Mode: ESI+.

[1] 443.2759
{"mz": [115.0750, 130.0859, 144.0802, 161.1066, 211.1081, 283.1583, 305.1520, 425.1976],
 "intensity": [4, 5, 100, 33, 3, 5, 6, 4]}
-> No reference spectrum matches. Formula candidates: C22H39N2O7+ (50% of fragment height). Low-mass fragments fit 161.1066 C10H13N2+, 144.0802 C10H10N+. It comes off at 2.7 min.

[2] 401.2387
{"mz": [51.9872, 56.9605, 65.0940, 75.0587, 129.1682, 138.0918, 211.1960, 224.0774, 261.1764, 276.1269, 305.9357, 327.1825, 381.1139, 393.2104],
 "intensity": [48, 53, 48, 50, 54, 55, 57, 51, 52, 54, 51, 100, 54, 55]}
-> The ion is C17H37O10+. A better scan would help confirm this. It comes off at 3.0 min.

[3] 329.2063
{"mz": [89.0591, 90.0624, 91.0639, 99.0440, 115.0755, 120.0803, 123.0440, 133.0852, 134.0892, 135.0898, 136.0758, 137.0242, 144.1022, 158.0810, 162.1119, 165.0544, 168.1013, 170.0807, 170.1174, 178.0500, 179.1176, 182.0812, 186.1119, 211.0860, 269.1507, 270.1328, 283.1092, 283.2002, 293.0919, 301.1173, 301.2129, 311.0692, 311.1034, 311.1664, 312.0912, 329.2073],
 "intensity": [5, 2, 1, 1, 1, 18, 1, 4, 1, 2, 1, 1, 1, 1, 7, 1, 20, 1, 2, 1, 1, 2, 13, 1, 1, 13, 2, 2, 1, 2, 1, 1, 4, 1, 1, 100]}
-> Tentative composition C16H29N2O5+. A better scan would help confirm this. Confidence 0.72. It comes off at 3.0 min.
Peaks:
- 329.2073 C16H29N2O5+ precursor
- 283.2002 C15H27N2O3+ (CH2O2 lost)
- 270.1328 C13H20NO5+ (C3H9N lost)
- 186.1119 C9H16NO3+
- 182.0812 C9H12NO3+
- 179.1176 C10H15N2O+
- 178.0500 C9H8NO3+
- 170.1174 C9H16NO2+
- 168.1013 C9H14NO2+
- 165.0544 C9H9O3+
- 162.1119 C7H16NO3+
- 158.0810 C7H12NO3+
- 144.1022 C7H14NO2+
- 136.0758 C8H10NO+
- 133.0852 C6H13O3+
- 123.0440 C7H7O2+
- 120.0803 C8H10N+
- 115.0755 C6H11O2+
- 99.0440 C5H7O2+
- 89.0591 C4H9O2+

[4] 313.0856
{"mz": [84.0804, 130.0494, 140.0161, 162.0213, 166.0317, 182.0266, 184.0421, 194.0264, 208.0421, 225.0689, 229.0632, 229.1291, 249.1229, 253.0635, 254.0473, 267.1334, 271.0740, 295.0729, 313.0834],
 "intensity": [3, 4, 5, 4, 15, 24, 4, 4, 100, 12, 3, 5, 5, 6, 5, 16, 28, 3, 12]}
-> Likely Acetaminophen mercapturate, CC(=O)Nc1ccc(O)c(SCC(NC(C)=O)C(=O)O)c1 (C13H16N2O5S, [M+H]+). Likely class: Carboxylic acids and derivatives. Confidence 0.72. It comes off at 2.7 min.
Peaks:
- 313.0834 C13H17N2O5S+ precursor
- 271.0740 C11H15N2O4S+ (C2H2O lost)
- 254.0473 C11H12NO4S+ (C2H5NO lost)
- 253.0635 C11H13N2O3S+ (C2H4O2 lost)
- 249.1229 C13H17N2O3+ (O2S lost)
- 225.0689 C10H13N2O2S+ (C3H4O3 lost)
- 208.0421 C10H10NO2S+
- 194.0264 C9H8NO2S+
- 182.0266 C8H8NO2S+ from *Sc1cc(NC(C)=O)ccc1O
- 166.0317 C8H8NOS+
- 140.0161 C6H6NOS+
- 130.0494 C5H8NO3+ from *CC(NC(C)=O)C(=O)O
Chance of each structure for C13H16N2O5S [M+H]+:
- Acetaminophen mercapturate, CC(=O)Nc1ccc(O)c(SCC(NC(C)=O)C(=O)O)c1 (0.72)
- CC(=O)Nc1ccc(O)cc1SCC(NC(C)=O)C(=O)O (0.04)
- other (0.24)

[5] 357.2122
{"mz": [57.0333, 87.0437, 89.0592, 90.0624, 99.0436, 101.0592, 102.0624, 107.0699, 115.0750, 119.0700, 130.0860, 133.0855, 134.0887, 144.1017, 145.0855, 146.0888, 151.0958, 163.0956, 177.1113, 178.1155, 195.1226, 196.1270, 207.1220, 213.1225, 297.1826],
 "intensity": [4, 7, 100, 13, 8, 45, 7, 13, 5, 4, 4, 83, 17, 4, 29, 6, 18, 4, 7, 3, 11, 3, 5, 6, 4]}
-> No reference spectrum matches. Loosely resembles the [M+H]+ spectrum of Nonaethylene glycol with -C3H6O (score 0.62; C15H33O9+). Formula candidates: C15H33O9+ (73% of fragment height). Low-mass fragments fit 151.0958 C6H15O4+, 145.0855 C7H13O3+, 133.0855 C6H13O3+, 107.0699 C4H11O3+, 101.0592 C5H9O2+, 99.0436 C5H7O2+, 89.0592 C4H9O2+, 87.0437 C4H7O2+. It comes off at 2.7 min.

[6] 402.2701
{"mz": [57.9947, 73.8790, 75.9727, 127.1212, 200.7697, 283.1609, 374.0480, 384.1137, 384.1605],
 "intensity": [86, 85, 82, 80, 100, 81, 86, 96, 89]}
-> Tentative composition C17H40NO9+. A better scan would help confirm this. It comes off at 2.7 min.

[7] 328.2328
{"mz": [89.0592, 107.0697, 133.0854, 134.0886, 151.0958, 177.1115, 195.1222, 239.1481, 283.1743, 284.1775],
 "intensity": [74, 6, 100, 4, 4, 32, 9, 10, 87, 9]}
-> Ion C14H34NO7+, likely [M+NH4]+ of C14H30O7; structure open. Confidence 0.90. It comes off at 2.6 min.
Peaks:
- 283.1743 C12H27O7+ (C2H7N lost)
- 239.1481 C10H23O6+ (C4H11NO lost)
- 195.1222 C8H19O5+
- 177.1115 C8H17O4+
- 151.0958 C6H15O4+
- 133.0854 C6H13O3+
- 107.0697 C4H11O3+
- 89.0592 C4H9O2+
Chance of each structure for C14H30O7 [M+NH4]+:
- CCOCCOCCOCCOCCOCCOCCO (0.61)
- other (0.39)

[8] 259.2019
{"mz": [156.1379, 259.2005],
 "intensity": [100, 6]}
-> Tentative composition C13H27N2O3+. Confidence 0.58. It comes off at 3.0 min.
Peaks:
- 259.2005 C13H27N2O3+ precursor
- 156.1379 C9H18NO+

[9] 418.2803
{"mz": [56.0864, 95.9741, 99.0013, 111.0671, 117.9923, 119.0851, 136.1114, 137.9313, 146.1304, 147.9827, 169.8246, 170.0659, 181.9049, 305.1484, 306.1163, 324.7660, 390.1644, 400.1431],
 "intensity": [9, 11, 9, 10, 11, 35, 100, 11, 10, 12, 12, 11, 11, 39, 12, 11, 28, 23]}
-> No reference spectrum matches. No formula scored well. Low-mass fragments fit 136.1114 C9H14N+, 119.0851 C9H11+. It comes off at 2.6 min.

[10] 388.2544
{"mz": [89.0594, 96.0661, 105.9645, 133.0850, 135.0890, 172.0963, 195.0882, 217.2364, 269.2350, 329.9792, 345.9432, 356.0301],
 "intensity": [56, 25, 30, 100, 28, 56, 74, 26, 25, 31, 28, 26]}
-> Tentative composition C16H38NO9+. Confidence 0.77. It comes off at 2.9 min.
Peaks:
- 195.0882 C10H13NO3+•
- 172.0963 C8H14NO3+
- 133.0850 C6H13O3+
- 89.0594 C4H9O2+

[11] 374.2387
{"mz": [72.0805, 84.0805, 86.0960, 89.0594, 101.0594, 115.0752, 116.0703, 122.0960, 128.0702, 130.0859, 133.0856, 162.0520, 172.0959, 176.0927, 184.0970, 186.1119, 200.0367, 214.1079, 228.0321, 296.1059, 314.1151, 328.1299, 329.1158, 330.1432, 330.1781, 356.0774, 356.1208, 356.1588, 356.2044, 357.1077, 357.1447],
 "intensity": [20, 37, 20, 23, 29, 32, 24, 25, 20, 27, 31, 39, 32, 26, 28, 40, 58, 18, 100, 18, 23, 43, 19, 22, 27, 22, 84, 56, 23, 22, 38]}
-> The ion is C15H36NO9+. A better scan would help confirm this. It comes off at 2.8 min.

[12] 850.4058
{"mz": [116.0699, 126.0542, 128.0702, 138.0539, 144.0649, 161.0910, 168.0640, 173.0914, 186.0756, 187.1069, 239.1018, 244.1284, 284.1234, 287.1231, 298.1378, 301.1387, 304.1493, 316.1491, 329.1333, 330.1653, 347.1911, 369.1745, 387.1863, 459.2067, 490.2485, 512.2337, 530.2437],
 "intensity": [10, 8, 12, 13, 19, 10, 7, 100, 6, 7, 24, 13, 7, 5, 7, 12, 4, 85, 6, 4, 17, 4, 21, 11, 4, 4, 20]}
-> Ion C35H60N7O17+, likely [M+H]+ of C35H59N7O17; structure open. Likely class: Carboxylic acids and derivatives. Confidence 0.89. It comes off at 2.8 min.
Peaks:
- 512.2337 C22H34N5O9+
- 387.1863 C16H27N4O7+
- 347.1911 C14H27N4O6+
- 329.1333 C14H21N2O7+
- 316.1491 C13H22N3O6+
- 304.1493 C12H22N3O6+
- 298.1378 C13H20N3O5+
- 244.1284 C10H18N3O4+
- 239.1018 C11H15N2O4+
- 187.1069 C8H15N2O3+
- 186.0756 C8H12NO4+
- 173.0914 C7H13N2O3+
- 168.0640 C8H10NO3+
- 161.0910 C6H13N2O3+
- 144.0649 C6H10NO3+
- 138.0539 C7H8NO2+
- 128.0702 C6H10NO2+
- 126.0542 C6H8NO2+
- 116.0699 C5H10NO2+

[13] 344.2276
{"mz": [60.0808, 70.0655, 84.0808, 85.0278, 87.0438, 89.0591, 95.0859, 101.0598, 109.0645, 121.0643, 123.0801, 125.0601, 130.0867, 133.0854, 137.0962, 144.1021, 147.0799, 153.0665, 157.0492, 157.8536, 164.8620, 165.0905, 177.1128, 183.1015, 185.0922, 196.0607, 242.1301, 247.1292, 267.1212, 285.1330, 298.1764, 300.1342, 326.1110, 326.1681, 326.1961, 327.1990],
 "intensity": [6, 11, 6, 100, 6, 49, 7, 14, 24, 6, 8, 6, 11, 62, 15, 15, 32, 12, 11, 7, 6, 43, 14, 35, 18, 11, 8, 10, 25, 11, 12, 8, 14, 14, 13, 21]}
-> Likely heptaethylene glycol, OCCOCCOCCOCCOCCOCCOCCO (C14H30O8, [M+NH4]+). Likely class: Organooxygen compounds. A better scan would help confirm this. Confidence 0.87. It comes off at 2.5 min.
Peaks:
- 183.1015 C10H15O3+
- 165.0905 C10H13O2+
- 157.0492 C7H9O4+
- 147.0799 C10H11O+
- 137.0962 C9H13O+
- 133.0854 C6H13O3+ from *CCOCCOCCO
- 125.0601 C7H9O2+
- 123.0801 C8H11O+
- 121.0643 C8H9O+
- 109.0645 C7H9O+
- 101.0598 C5H9O2+
- 95.0859 C7H11+
- 89.0591 C4H9O2+ from *CCOCCO
- 87.0438 C4H7O2+
- 85.0278 C4H5O2+
Chance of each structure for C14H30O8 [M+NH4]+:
- heptaethylene glycol, OCCOCCOCCOCCOCCOCCOCCO (0.87)
- other (0.13)

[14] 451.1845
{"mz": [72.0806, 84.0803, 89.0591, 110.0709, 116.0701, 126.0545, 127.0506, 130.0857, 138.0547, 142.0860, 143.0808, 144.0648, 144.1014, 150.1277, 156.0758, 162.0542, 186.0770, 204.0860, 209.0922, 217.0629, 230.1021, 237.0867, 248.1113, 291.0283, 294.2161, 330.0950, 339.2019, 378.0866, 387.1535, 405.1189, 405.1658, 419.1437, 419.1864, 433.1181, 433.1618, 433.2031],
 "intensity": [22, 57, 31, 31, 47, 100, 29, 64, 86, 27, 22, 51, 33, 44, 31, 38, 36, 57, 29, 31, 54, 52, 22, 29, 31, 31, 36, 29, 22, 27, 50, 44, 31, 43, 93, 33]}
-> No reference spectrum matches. No formula scored well. Low-mass fragments fit 156.0758 C6H10N3O2+, 144.1014 C7H14NO2+, 144.0648 C6H10NO3+, 143.0808 C6H11N2O2+, 142.0860 C7H12NO2+, 138.0547 C7H8NO2+, 130.0857 C6H12NO2+, 126.0545 C6H8NO2+, 116.0701 C5H10NO2+, 110.0709 C5H8N3+, 89.0591 C4H9O2+, 84.0803 C5H10N+, 72.0806 C4H10N+. It comes off at 2.9 min.

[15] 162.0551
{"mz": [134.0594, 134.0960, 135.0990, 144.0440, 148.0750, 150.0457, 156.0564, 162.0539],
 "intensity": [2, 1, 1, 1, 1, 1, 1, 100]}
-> Ion C9H8NO2+, likely [M+H]+ of C9H7NO2; structure open. It comes off at 2.5 min.

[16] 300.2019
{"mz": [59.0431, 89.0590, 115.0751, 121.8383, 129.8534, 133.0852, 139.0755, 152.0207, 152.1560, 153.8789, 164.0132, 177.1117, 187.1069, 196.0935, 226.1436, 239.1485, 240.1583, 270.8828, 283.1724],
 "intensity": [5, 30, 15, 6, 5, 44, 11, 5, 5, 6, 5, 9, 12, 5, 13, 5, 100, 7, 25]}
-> The ion is C12H30NO7+. It comes off at 2.6 min.

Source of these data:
Source given for the study: environmental samples
Acquired on: LTQ Orbitrap Elite
Setting: river water (Tijuana River)
Method: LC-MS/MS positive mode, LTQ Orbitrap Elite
Latitude and longitude as deposited: 32.55 N, 117.08 W
Material: seawater or river water
Site: Tijuana River
Extract: PPL solid-phase extraction
Data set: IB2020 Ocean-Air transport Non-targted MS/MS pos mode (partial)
